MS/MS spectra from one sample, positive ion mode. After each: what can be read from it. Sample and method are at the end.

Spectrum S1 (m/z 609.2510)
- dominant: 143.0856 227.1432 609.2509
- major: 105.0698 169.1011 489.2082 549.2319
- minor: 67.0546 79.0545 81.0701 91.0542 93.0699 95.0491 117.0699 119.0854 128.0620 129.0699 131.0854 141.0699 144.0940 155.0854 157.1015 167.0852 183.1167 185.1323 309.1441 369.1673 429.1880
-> C28H42NaO13+; most likely C28H42O13 as [M+Na]+. No structure assigned. Retention time: 5.0 min.
Peak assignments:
- m/z 67.0546 C5H7+
- m/z 79.0545 C6H7+
- m/z 81.0701 C6H9+
- m/z 91.0542 C7H7+
- m/z 93.0699 C7H9+
- m/z 95.0491 C6H7O+
- m/z 105.0698 C8H9+
- m/z 117.0699 C9H9+
- m/z 119.0854 C9H11+
- m/z 128.0620 C10H8+•
- m/z 129.0699 C10H9+
- m/z 131.0854 C10H11+
- m/z 141.0699 C11H9+
- m/z 143.0856 C11H11+
- m/z 144.0940 C11H12+•
- m/z 155.0854 C12H11+
- m/z 157.1015 C12H13+
- m/z 167.0852 C13H11+
- m/z 169.1011 C13H13+
- m/z 183.1167 C14H15+
- m/z 185.1323 C14H17+
- m/z 227.1432 C16H19O+
- m/z 369.1673 C20H26NaO5+
- m/z 429.1880 C22H30NaO7+ (C6H12O6 lost)
- m/z 489.2082 C24H34NaO9+ (C4H8O4 lost)
- m/z 549.2319 C26H38NaO11+ (C2H4O2 lost)
- m/z 609.2509 C28H42NaO13+ (precursor)

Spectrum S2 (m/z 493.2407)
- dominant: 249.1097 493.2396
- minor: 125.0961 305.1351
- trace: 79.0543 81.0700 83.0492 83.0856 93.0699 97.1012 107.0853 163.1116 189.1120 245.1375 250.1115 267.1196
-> C24H38NaO9+; most likely C24H38O9 as [M+Na]+. No structure assigned. Retention time: 5.0 min.
Peak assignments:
- m/z 79.0543 C6H7+
- m/z 81.0700 C6H9+
- m/z 83.0492 C5H7O+
- m/z 83.0856 C6H11+
- m/z 93.0699 C7H9+
- m/z 97.1012 C7H13+
- m/z 107.0853 C8H11+
- m/z 125.0961 C8H13O+
- m/z 163.1116 C11H15O+
- m/z 189.1120 C9H17O4+
- m/z 245.1375 C12H21O5+
- m/z 249.1097 C12H18NaO4+
- m/z 267.1196 C12H20NaO5+
- m/z 305.1351 C15H22NaO5+ (C9H16O4 lost)
- m/z 493.2396 C24H38NaO9+ (precursor)

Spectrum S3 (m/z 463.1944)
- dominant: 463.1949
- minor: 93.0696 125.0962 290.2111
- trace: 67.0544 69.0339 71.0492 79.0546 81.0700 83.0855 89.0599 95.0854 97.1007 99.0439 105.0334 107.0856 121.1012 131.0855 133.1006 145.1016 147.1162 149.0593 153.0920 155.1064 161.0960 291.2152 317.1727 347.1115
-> By mass alone: 147.1162 C11H15+, 145.1016 C11H13+, 133.1006 C10H13+, 131.0855 C10H11+, 125.0962 C8H13O+, 121.1012 C9H13+, 107.0856 C8H11+, 97.1007 C7H13+, 95.0854 C7H11+, 93.0696 C7H9+, 89.0599 C4H9O2+, 83.0855 C6H11+, 81.0700 C6H9+, 79.0546 C6H7+, 71.0492 C4H7O+, 69.0339 C4H5O+, 67.0544 C5H7+. Candidate ion formulas, none certain: C18H32N4O8P+ (score 0.13, explains 100%). Retention time: 5.0 min.

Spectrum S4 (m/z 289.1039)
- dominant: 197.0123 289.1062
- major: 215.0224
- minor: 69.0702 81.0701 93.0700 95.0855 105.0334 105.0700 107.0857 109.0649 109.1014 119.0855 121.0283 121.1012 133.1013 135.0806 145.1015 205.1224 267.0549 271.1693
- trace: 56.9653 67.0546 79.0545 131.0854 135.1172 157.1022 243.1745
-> C14H18NaO5+; most likely C14H18O5 as [M+Na]+. No structure assigned. Retention time: 5.0 min.
Peak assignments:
- m/z 67.0546 C5H7+
- m/z 69.0702 C5H9+
- m/z 79.0545 C6H7+
- m/z 81.0701 C6H9+
- m/z 93.0700 C7H9+ (C7H9NaO5 lost)
- m/z 95.0855 C7H11+ (C7H7NaO5 lost)
- m/z 105.0334 C7H5O+ (C7H13NaO4 lost)
- m/z 105.0700 C8H9+ (C6H9NaO5 lost)
- m/z 107.0857 C8H11+ (C6H7NaO5 lost)
- m/z 109.0649 C7H9O+ (C7H9NaO4 lost)
- m/z 109.1014 C8H13+ (C6H5NaO5 lost)
- m/z 119.0855 C9H11+ (C5H7NaO5 lost)
- m/z 121.0283 C7H5O2+ (C7H13NaO3 lost)
- m/z 121.1012 C9H13+ (C5H5NaO5 lost)
- m/z 131.0854 C10H11+ (C4H7NaO5 lost)
- m/z 133.1013 C10H13+ (C4H5NaO5 lost)
- m/z 135.0806 C9H11O+ (C5H7NaO4 lost)
- m/z 135.1172 C10H15+ (C4H3NaO5 lost)
- m/z 145.1015 C11H13+ (C3H5NaO5 lost)
- m/z 157.1022 C12H13+ (C2H5NaO5 lost)
- m/z 205.1224 C13H17O2+ (CHNaO3 lost)
- m/z 289.1062 C14H18NaO5+ (precursor)

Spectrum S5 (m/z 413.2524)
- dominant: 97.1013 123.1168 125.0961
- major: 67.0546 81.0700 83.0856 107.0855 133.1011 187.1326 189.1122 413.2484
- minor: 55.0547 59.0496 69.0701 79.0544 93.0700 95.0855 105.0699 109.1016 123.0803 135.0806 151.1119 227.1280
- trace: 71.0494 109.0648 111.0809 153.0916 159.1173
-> Best ion formula, uncertain: C22H37O7+. Retention time: 5.0 min.
Peak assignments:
- m/z 55.0547 C4H7+
- m/z 59.0496 C3H7O+
- m/z 67.0546 C5H7+
- m/z 69.0701 C5H9+
- m/z 71.0494 C4H7O+
- m/z 79.0544 C6H7+
- m/z 81.0700 C6H9+
- m/z 83.0856 C6H11+
- m/z 93.0700 C7H9+
- m/z 95.0855 C7H11+
- m/z 97.1013 C7H13+
- m/z 105.0699 C8H9+
- m/z 107.0855 C8H11+
- m/z 109.0648 C7H9O+
- m/z 109.1016 C8H13+
- m/z 111.0809 C7H11O+
- m/z 123.0803 C8H11O+
- m/z 123.1168 C9H15+
- m/z 125.0961 C8H13O+
- m/z 133.1011 C10H13+
- m/z 135.0806 C9H11O+
- m/z 151.1119 C10H15O+
- m/z 153.0916 C9H13O2+
- m/z 159.1173 C12H15+
- m/z 187.1326 C10H19O3+
- m/z 189.1122 C9H17O4+
- m/z 227.1280 C12H19O4+ (C10H18O3 lost)

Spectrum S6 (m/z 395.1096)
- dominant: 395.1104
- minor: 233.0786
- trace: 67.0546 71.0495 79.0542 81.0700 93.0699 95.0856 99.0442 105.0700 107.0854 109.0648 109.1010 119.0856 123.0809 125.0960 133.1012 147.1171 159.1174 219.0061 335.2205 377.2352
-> [M+Na]+ of C20H20O7; probably COc1cc(C(=O)C2(C)OC2(C)C(=O)c2ccc(O)c(OC)c2)ccc1O or a near isomer. Retention time: 5.0 min.
Peak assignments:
- m/z 67.0546 C5H7+
- m/z 71.0495 C4H7O+
- m/z 79.0542 C6H7+
- m/z 81.0700 C6H9+
- m/z 93.0699 C7H9+
- m/z 95.0856 C7H11+
- m/z 99.0442 C5H7O2+
- m/z 105.0700 C8H9+
- m/z 107.0854 C8H11+
- m/z 109.0648 C7H9O+
- m/z 109.1010 C8H13+
- m/z 119.0856 C9H11+
- m/z 123.0809 C8H11O+
- m/z 125.0960 C8H13O+
- m/z 133.1012 C10H13+
- m/z 147.1171 C11H15+
- m/z 159.1174 C12H15+
- m/z 233.0786 C11H14NaO4+ (C9H6O3 lost)
- m/z 395.1104 C20H20NaO7+ (precursor)
Possible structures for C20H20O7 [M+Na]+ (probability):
- COc1cc(C(=O)C2(C)OC2(C)C(=O)c2ccc(O)c(OC)c2)ccc1O (0.19)
- other (0.81)

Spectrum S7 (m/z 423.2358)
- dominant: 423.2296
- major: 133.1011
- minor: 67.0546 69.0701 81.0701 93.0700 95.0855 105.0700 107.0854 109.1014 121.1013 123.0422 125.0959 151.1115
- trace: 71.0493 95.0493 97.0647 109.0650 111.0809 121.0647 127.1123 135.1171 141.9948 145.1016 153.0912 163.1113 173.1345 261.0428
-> By mass alone: 145.1016 C11H13+, 135.1171 C10H15+, 133.1011 C10H13+, 127.1123 C8H15O+, 121.1013 C9H13+, 111.0809 C7H11O+, 109.1014 C8H13+, 109.0650 C7H9O+, 107.0854 C8H11+, 105.0700 C8H9+, 95.0855 C7H11+, 95.0493 C6H7O+, 93.0700 C7H9+, 81.0701 C6H9+, 71.0493 C4H7O+, 69.0701 C5H9+, 67.0546 C5H7+. Candidate ion formulas, none certain: C23H35O7+ (score 0.26, explains 95%). Retention time: 5.0 min.

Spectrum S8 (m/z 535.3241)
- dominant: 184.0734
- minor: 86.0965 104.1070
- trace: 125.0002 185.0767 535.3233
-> By mass alone: 104.1070 C5H14NO+, 86.0965 C5H12N+. Retention time: 5.0 min.

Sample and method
Instrument: Q Exactive
This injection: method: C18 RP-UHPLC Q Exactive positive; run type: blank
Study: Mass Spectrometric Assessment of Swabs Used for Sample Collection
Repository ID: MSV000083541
